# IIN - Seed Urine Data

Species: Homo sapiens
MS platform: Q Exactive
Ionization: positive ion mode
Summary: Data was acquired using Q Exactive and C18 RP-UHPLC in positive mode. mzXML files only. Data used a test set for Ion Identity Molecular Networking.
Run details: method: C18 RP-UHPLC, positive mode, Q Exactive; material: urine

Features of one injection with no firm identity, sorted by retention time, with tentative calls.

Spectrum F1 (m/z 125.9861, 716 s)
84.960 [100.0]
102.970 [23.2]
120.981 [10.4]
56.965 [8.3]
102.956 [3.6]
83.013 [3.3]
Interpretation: Reads as calcium adduct ion (CaC3H4NO2+).

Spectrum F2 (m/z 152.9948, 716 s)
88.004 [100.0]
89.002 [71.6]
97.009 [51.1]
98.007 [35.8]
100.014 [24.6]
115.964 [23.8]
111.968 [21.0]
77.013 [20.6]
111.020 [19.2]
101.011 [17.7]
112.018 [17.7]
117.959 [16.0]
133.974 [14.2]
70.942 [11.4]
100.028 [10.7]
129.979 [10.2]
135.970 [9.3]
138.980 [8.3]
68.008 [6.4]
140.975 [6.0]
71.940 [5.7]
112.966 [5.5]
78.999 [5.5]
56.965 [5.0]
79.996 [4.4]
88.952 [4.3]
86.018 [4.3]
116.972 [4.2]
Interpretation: Likely inorganic or metal-containing ion. This scan alone may not settle the call.

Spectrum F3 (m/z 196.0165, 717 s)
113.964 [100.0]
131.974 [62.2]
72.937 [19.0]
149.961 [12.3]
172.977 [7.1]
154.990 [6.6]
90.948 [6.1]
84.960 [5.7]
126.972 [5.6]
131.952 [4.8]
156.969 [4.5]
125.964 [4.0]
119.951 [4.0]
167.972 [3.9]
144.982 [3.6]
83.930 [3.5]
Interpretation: Likely inorganic or metal-containing ion.
